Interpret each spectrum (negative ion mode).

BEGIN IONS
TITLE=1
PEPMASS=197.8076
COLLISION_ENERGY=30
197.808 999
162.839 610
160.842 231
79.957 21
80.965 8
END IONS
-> Likely inorganic or metal-containing ion. A better scan would help confirm this. Retention 3.9 min.

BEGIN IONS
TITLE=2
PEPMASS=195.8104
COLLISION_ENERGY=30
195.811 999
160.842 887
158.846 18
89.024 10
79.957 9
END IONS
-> Likely inorganic or metal-containing ion. Retention 3.9 min.

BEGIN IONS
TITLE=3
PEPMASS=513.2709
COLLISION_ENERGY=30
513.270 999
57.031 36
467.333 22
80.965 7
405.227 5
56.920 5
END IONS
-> Tentative composition C26H41O10-. This ion alone may not settle the call. Retention 3.9 min.

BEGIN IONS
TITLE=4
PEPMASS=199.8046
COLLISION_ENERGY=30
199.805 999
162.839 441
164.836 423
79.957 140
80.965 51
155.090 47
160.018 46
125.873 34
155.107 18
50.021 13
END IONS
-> Likely inorganic or metal-containing ion. Retention 3.9 min.

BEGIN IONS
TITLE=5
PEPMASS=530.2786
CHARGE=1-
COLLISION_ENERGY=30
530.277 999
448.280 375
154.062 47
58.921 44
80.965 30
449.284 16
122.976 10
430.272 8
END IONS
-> Tentative composition C26H44NO8S-. A better scan would help confirm this. Retention 3.9 min.

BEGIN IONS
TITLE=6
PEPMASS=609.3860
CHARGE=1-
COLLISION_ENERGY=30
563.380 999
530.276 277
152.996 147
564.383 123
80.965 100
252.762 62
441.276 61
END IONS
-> Tentative composition C31H53N4O8-. Likely class: Steroids and steroid derivatives. Retention 3.9 min.
Fragment ions: 563.380: C30H51N4O6- (loss of CH2O2)

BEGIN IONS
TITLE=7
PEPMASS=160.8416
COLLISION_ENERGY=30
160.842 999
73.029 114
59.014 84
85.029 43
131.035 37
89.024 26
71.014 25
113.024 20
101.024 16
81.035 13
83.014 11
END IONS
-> No formula scored well. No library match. Retention 3.9 min.

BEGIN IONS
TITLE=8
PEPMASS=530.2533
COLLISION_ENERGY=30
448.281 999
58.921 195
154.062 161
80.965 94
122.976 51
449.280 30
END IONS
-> No formula scored well. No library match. The spectrum may be mixed. Retention 3.9 min.

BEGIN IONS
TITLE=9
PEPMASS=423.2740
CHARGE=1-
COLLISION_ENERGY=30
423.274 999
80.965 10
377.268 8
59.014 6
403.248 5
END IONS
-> Tentative composition C24H39O6-. Retention 3.9 min.

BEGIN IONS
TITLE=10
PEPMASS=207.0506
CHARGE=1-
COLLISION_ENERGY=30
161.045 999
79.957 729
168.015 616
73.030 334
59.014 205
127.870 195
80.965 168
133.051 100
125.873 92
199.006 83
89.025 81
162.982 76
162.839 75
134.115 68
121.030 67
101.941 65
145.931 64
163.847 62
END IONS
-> Ion formula C7H11O7-; adduct and structure open. Much of the strong signal is not assigned to this ion. Retention 4.0 min.

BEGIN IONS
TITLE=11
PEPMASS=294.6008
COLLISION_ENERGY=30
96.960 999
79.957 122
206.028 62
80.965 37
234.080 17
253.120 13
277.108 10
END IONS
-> Likely multiply charged ion. This ion alone may not settle the call. Retention 4.0 min.

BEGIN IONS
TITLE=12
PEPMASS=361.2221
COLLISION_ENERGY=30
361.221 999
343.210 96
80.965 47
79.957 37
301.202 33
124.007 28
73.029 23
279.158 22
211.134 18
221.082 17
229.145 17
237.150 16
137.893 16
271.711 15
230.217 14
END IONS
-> Tentative composition C18H33O7-. A better scan would help confirm this. Retention 4.0 min.

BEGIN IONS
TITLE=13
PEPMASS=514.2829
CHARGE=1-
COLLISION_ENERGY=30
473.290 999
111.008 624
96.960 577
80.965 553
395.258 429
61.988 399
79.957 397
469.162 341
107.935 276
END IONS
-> Tentative composition C26H44NO7S-. A better scan would help confirm this. Retention 4.0 min.
Fragment ions: 80.965: HO3S-; 96.960: HO4S-; 111.008: C5H3O3-

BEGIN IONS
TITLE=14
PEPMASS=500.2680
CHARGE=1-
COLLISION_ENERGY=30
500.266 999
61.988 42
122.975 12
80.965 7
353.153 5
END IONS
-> Tentative composition C25H42NO7S-. A better scan would help confirm this. Retention 4.0 min.
Fragment ions: 80.965: HO3S-; 122.975: C2H3O4S-; 500.266: precursor

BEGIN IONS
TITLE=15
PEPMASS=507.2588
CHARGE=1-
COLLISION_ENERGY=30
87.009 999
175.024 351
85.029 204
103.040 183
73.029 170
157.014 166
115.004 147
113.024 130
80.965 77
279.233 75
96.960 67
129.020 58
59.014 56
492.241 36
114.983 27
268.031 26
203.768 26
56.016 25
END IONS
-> Ion C27H39O9-, likely [M-H]- of C27H40O9; structure open. A better scan would help confirm this. Retention 4.0 min.
Fragment ions: 59.014: C2H3O2-; 73.029: C3H5O2-; 85.029: C4H5O2-; 87.009: C3H3O3-; 103.040: C4H7O3-; 113.024: C5H5O3-; 115.004: C4H3O4-; 129.020: C5H5O4-; 157.014: C6H5O5-; 175.024: C6H7O6-; 279.233: C18H31O2-

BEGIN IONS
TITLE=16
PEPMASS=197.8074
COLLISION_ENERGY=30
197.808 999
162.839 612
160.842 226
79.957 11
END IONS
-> Likely inorganic or metal-containing ion. A better scan would help confirm this. Retention 4.0 min.

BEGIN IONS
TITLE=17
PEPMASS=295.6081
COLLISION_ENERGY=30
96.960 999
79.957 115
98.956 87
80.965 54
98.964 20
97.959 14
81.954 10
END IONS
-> Likely multiply charged ion. This ion alone may not settle the call. Retention 4.0 min.

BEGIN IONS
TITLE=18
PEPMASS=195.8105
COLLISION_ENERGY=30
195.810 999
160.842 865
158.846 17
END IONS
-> Likely inorganic or metal-containing ion. Retention 4.0 min.

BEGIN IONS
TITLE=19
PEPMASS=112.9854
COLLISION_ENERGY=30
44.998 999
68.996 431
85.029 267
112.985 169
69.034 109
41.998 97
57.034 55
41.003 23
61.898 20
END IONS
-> Ion C2F3O2-, likely [M-H]- of C2HF3O2; structure open. Retention 4.0 min.

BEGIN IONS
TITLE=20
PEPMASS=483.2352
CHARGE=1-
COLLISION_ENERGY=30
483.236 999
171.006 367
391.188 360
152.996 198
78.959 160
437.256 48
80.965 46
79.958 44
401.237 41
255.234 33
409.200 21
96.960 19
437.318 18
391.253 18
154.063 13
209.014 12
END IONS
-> Ion C21H40O10P-, likely [M-H]- of C21H41O10P; structure open. Likely class: Glycerophospholipids. Retention 4.0 min.
Fragment ions: 78.959: O3P-; 152.996: C3H6O5P-; 171.006: C3H8O6P-; 391.188: C18H32O7P- (loss of C3H8O3); 409.200: C18H34O8P- (loss of C3H6O2); 483.236: precursor

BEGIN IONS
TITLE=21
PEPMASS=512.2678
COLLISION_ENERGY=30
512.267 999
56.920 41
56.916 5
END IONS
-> Tentative composition C26H42NO7S-. This ion alone may not settle the call. Retention 4.0 min.

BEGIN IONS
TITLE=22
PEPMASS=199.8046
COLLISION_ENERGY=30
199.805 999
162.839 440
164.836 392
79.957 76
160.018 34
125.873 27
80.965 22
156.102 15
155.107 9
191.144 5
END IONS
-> Likely inorganic or metal-containing ion. Retention 4.0 min.

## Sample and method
Organism: Mus musculus
Acquired on: Thermo Orbitrap Exploris 120
Preparation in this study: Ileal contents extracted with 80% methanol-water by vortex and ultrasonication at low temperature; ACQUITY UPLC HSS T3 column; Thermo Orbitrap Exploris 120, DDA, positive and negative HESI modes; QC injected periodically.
Sample metadata: material: ileal contents; time: 8 weeks; dose: 12 mg/kg; strain: C57BL/6J; extract: 80% methanol-water; treatment: sodium fluoride (gavage)
Dataset: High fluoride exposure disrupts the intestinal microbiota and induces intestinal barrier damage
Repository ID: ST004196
